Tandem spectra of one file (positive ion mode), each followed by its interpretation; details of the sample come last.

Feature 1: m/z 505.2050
149.0958, 2 (C10H13O+); 189.0898, 2 (C12H13O2+); 205.0845, 2 (C12H13O3+); 219.1006, 2 (C13H15O3+); 245.1177, 2; 297.1472, 2 (C19H21O3+); 353.1357, 2 (C21H21O5+); 367.1553, 2; 381.1692, 3 (C23H25O5+); 413.1602, 2; 427.1769, 3; 443.2045, 3 (C25H31O7+); 445.1875, 3; 461.2165, 3 (C25H33O8+); 473.1770, 4 (C25H29O9+); 487.1873, 5; 487.2442, 2; 505.2073, 100 (C26H33O10+ (precursor))
Assignment: Ion formula probably C26H33O10+. A better scan would help confirm this. Retention time: 6.9 min.

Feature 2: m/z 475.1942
309.1467, 3 (C20H21O3+); 337.1411, 3 (C21H21O4+); 351.1579, 3 (C22H23O4+); 353.1736, 2 (C22H25O4+); 355.1517, 3 (C21H23O5+); 365.1357, 4 (C22H21O5+); 365.1747, 2 (C23H25O4+); 369.1638, 4; 379.1494, 3; 383.1434, 4; 397.1630, 4 (C23H25O6+); 415.1729, 3 (C23H27O7+); 429.1866, 2; 431.2069, 3; 443.1646, 4; 457.1777, 6; 457.2250, 3; 475.1960, 100 (C25H31O9+ (precursor))
Assignment: Ion formula probably C25H31O9+. A better scan would help confirm this. Retention time: 6.8 min.

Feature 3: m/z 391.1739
149.0228, 10 (C8H5O3+); 253.1212, 5 (C17H17O2+); 257.1530, 4 (C17H21O2+); 267.1374, 4 (C18H19O2+); 271.1327, 8 (C17H19O3+); 285.1471, 9 (C18H21O3+); 295.1326, 6 (C19H19O3+); 299.1279, 8; 313.1438, 11; 317.1391, 6; 327.1596, 6; 331.1548, 12; 341.1383, 6 (C20H21O5+); 345.1706, 8; 359.1493, 10; 373.1652, 11; 373.1998, 5; 391.1749, 100 (C21H27O7+ (precursor))
Assignment: C21H27O7+; most likely C21H26O7 as [M+H]+. No structure assigned. Retention time: 6.7 min.
Ranked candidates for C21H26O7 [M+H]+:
  COC1=CC(O)C2CC3OC(=O)CC4C(C)=C(OC)C(=O)C(C2(C)C1=O)C34C: 0.08
  Salvinorin B, COC(=O)C1CC(O)C(=O)C2C1(C)CCC1C(=O)OC(c3ccoc3)CC12C: 0.06
  something else: 0.86

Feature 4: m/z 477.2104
257.1161, 58 (C16H17O3+); 321.1473, 53; 339.1213, 55; 339.1593, 98; 357.1317, 50 (C20H21O6+); 357.1703, 61; 367.1541, 57; 371.1860, 67; 385.1637, 59 (C22H25O6+); 395.1739, 77; 399.1782, 76 (C23H27O6+); 401.1572, 51 (C22H25O7+); 415.2108, 52 (C24H31O6+); 417.1465, 60; 433.1767, 100; 445.1469, 67; 445.1910, 83; 459.2002, 83 (C25H31O8+)
Assignment: Ion formula probably C25H33O9+. Retention time: 7.0 min.

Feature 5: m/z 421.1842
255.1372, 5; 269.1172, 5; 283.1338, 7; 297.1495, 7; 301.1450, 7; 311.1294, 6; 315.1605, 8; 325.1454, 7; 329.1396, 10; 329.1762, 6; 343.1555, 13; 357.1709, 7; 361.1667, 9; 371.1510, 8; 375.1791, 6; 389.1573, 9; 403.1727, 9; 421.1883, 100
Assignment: Precursor loses H2O to 403.1727, CH4O to 389.1573, CH2O2 to 375.1791. No formula scored well. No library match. Retention time: 6.6 min.

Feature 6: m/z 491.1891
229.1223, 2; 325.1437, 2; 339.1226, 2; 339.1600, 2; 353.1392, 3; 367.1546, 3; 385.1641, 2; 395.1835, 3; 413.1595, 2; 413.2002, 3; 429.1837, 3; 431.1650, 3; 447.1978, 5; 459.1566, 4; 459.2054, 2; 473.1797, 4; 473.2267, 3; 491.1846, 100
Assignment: Ion formula probably C23H32NaO10+. A better scan would help confirm this. Retention time: 6.7 min.

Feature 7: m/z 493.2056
309.1486, 4; 313.1411, 4 (C19H21O4+); 327.1580, 4 (C20H23O4+); 341.1366, 4 (C20H21O5+); 355.1527, 5 (C21H23O5+); 369.1686, 6 (C22H25O5+); 383.1502, 4; 401.1602, 4; 415.1743, 5 (C23H27O7+); 431.2049, 5 (C24H31O7+); 433.1908, 4; 449.1686, 7; 449.2177, 4; 461.1437, 6; 461.1914, 7; 475.1551, 4; 475.2011, 10; 493.2055, 100 (C25H33O10+ (precursor))
Assignment: Ion formula probably C25H33O10+. Retention time: 6.3 min.

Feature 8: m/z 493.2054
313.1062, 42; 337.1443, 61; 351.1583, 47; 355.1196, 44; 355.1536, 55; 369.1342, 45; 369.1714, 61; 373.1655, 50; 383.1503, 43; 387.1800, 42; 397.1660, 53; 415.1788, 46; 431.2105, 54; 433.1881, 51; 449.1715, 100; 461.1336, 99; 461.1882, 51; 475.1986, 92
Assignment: Ion formula probably C25H33O10+. A better scan would help confirm this. Retention time: 6.3 min.

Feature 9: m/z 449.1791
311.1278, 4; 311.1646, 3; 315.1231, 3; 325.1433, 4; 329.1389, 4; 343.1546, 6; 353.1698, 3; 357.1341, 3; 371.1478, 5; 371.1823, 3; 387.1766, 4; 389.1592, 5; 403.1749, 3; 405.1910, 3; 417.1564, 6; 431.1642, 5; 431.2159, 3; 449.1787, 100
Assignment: The ion is C23H29O9+. A better scan would help confirm this. Retention time: 6.3 min.

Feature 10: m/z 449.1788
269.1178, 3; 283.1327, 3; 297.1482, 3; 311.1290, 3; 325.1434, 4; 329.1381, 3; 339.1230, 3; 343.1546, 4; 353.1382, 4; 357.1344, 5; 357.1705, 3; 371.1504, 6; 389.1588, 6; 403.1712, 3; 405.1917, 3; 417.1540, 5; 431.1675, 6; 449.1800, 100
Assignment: The ion is C23H29O9+. A better scan would help confirm this. Retention time: 6.3 min.

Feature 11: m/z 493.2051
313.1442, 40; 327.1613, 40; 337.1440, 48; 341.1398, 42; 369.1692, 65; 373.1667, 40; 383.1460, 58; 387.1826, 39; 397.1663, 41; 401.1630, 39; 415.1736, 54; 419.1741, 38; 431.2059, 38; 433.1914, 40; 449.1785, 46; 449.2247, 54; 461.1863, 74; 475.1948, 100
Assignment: Ion formula probably C25H33O10+. A better scan would help confirm this. Retention time: 6.7 min.

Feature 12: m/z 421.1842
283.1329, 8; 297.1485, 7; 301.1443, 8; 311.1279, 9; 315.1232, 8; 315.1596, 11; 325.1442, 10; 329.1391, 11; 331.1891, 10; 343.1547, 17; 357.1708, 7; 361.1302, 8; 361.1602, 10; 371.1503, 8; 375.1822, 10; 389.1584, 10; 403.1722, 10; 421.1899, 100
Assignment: Precursor loses H2O to 403.1722, CH4O to 389.1584. No formula scored well. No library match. Retention time: 6.4 min.

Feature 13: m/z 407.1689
269.1170, 5 (C17H17O3+); 273.1095, 5; 283.1313, 6 (C18H19O3+); 287.1262, 7 (C17H19O4+); 297.1115, 4 (C18H17O4+); 301.1423, 9 (C18H21O4+); 311.1261, 6 (C19H19O4+); 315.1217, 8 (C18H19O5+); 329.1374, 11 (C19H21O5+); 329.1737, 4 (C20H25O4+); 333.1336, 5; 343.1534, 6 (C20H23O5+); 347.1491, 10; 357.1326, 5 (C20H21O6+); 361.1642, 6 (C20H25O6+); 375.1435, 7 (C20H23O7+); 389.1548, 10; 407.1675, 100 (C21H27O8+ (precursor))
Assignment: C21H27O8+; most likely C21H26O8 as [M+H]+. No structure assigned. Retention time: 6.3 min.

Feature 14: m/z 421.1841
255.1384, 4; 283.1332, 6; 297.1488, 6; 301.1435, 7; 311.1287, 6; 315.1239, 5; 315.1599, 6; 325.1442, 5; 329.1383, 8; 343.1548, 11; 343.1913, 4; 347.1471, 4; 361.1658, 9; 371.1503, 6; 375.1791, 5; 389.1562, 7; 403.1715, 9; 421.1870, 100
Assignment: Precursor loses H2O to 403.1715, CH4O to 389.1562, CH2O2 to 375.1791. Ranked ion formulas (unconfirmed): C21H26N4NaO4+ (score 0.10, explains 81%). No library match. Retention time: 6.8 min.

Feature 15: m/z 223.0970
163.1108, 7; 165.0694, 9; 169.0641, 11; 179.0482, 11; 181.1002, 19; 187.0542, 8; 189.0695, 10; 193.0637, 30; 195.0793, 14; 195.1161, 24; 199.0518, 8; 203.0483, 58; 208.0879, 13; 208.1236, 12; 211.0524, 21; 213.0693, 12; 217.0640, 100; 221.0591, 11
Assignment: Ion formula probably C12H15O4+. A better scan would help confirm this. Retention time: 7.9 min.

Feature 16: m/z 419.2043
247.0930, 3; 281.1535, 1 (C19H21O2+); 285.1465, 2 (C18H21O3+); 299.1631, 2 (C19H23O3+); 313.1779, 1 (C20H25O3+); 323.1625, 1 (C21H23O3+); 327.1215, 1; 327.1578, 2 (C20H23O4+); 327.1953, 1 (C21H27O3+); 341.1741, 3 (C21H25O4+); 345.1713, 2; 359.1843, 3 (C21H27O5+); 369.1653, 2; 375.2147, 2 (C22H31O5+); 387.1778, 4 (C22H27O6+); 401.1959, 2; 407.9992, 1; 419.2053, 100 (C23H31O7+ (precursor))
Assignment: Ion formula probably C23H31O7+. A better scan would help confirm this. Retention time: 8.4 min.
Ranked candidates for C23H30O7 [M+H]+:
  Picrasin B acetate, COC1=C(C)C2CC(=O)OC3CC4C(C)CC(OC(C)=O)C(=O)C4(C)C(C1=O)C32C: 0.12
  something else: 0.88

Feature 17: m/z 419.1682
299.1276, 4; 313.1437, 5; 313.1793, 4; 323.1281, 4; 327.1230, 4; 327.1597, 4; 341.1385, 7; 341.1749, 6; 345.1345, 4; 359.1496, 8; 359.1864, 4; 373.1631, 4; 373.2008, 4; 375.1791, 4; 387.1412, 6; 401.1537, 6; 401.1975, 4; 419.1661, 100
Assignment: Ion formula probably C22H27O8+. Retention time: 6.4 min.

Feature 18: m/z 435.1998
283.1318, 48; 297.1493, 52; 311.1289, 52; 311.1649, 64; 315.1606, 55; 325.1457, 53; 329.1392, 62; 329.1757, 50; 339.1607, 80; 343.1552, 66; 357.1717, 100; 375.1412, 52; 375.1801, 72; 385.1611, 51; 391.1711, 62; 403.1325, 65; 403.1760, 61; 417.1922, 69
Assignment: The ion is C23H31O8+. A better scan would help confirm this. Retention time: 6.7 min.

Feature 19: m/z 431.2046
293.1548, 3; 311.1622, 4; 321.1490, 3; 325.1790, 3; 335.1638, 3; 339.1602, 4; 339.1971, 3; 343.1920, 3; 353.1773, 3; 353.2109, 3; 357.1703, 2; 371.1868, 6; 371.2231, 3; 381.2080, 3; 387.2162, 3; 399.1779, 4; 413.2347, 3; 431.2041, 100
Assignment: Ion formula probably C24H31O7+. A better scan would help confirm this. Retention time: 8.6 min.

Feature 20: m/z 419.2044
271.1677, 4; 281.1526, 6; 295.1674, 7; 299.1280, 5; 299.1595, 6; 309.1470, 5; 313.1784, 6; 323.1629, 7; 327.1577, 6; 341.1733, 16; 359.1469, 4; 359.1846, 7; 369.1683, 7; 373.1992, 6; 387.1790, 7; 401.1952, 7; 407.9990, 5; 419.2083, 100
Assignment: Precursor loses CH2O2 to 373.1992. Ranked ion formulas (unconfirmed): C23H31O7+ (score 0.77, explains 86%). If right, neutral C23H30O7, [M+H]+. If C23H31O7+: assigned ions: 401.1952 C23H29O6+, 387.1790 C22H27O6+, 373.1992 C22H29O5+, 369.1683 C22H25O5+, 359.1846 C21H27O5+, 359.1469 C20H23O6+, 341.1733 C21H25O4+, 327.1577 C20H23O4+, 323.1629 C21H23O3+, 313.1784 C20H25O3+, 309.1470 C20H21O3+, 295.1674 C20H23O2+, 281.1526 C19H21O2+, 271.1677 C18H23O2+. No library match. Retention time: 8.3 min.

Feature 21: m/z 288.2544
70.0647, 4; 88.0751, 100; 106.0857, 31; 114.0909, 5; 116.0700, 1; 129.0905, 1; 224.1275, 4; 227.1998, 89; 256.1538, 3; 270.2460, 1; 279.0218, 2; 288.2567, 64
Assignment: Small ions: 106.0857 C4H12NO2+, 88.0751 C4H10NO+. No formula scored well. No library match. Retention time: 7.8 min.

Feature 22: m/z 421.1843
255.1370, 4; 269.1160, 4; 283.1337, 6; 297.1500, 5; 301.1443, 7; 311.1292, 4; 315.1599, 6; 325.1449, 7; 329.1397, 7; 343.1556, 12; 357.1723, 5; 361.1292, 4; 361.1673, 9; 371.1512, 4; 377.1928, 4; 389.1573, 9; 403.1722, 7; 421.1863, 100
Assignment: The ion is C22H29O8+. A better scan would help confirm this. Retention time: 6.8 min.

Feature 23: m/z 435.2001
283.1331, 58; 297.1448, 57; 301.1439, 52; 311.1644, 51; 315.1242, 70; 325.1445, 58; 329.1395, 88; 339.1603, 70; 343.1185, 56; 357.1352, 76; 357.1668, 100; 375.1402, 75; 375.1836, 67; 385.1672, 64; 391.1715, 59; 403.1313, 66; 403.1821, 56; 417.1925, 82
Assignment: Ion formula probably C23H31O8+. A better scan would help confirm this. Retention time: 6.5 min.

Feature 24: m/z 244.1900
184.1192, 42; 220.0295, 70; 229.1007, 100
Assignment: The ion is C13H26NO3+. A better scan would help confirm this. Retention time: 6.6 min.

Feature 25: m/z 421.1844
269.1150, 4 (C17H17O3+); 283.1325, 5 (C18H19O3+); 297.1476, 4 (C19H21O3+); 301.1433, 6 (C18H21O4+); 311.1278, 5; 315.1595, 5; 325.1432, 4 (C20H21O4+); 329.1390, 7; 343.1544, 9; 343.1913, 5; 347.1505, 6; 357.1684, 4 (C21H25O5+); 361.1630, 7 (C20H25O6+); 371.1848, 4; 375.1813, 3; 389.1580, 10 (C21H25O7+); 403.1706, 4; 421.1847, 100 (C22H29O8+ (precursor))
Assignment: C22H29O8+; most likely C22H28O8 as [M+H]+. No structure assigned. Retention time: 7.3 min.

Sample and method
Source given for the study: environmental samples
MS platform: Q Exactive
Material: deep seawater dissolved organic matter
Setting: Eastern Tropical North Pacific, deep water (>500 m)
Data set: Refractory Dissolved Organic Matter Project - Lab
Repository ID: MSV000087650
